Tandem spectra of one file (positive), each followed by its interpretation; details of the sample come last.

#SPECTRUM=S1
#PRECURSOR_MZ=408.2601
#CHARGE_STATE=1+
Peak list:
408.258[4.8] (C19H38NO8+ (precursor))
193.159[8.6] (C13H21O+)
183.138[36.9] (C11H19O2+)
165.127[100.0] (C11H17O+)
161.096[3.9]
147.116[12.5] (C11H15+)
107.086[6.3] (C8H11+)
71.050[34.6] (C4H7O+)
51.970[3.1]
//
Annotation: C19H38NO8+; most likely C19H34O8 as [M+NH4]+. No structure assigned. This scan alone may not settle the call. (p = 0.87). It comes off at 243 s.

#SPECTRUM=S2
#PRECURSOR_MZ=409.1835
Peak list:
409.183[100.0] (C19H30NaO8+ (precursor))
247.057[12.6] (C11H12NaO5+)
246.050[1.0]
229.120[1.2] (C13H18NaO2+)
215.094[0.5]
203.053[1.1] (C6H12NaO6+)
185.042[7.5] (C6H10NaO5+)
//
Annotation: Ion formula probably C19H30NaO8+. (p = 0.67). It comes off at 234 s.

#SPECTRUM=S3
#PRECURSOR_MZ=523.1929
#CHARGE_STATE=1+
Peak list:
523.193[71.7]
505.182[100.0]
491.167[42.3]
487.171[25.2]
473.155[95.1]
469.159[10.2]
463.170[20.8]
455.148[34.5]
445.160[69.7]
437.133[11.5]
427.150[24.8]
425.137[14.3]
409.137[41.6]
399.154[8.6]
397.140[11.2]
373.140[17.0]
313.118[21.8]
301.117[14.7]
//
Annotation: Losses from the precursor: H2O to 505.182, CH4O to 491.167, 2 H2O to 487.171. Formula candidates: C24H31N2O11+ (score 0.77, explains 83%). The first would be C24H30N2O11 as [M+H]+. If C24H31N2O11+: fragment formulas: 505.182 C24H29N2O10+, 491.167 C23H27N2O10+, 487.171 C24H27N2O9+, 473.155 C23H25N2O9+, 469.159 C24H25N2O8+, 445.160 C22H25N2O8+, 437.133 C23H21N2O7+, 427.150 C22H23N2O7+, 399.154 C21H23N2O6+, 397.140 C21H21N2O6+, 373.140 C19H21N2O6+, 313.118 C17H17N2O4+. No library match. It comes off at 242 s.

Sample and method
Organism or sample type: Aloiampelos ciliaris
Acquired on: Orbitrap Fusion
Material: leaf
Setting: botanical garden, adult live plants
Dataset: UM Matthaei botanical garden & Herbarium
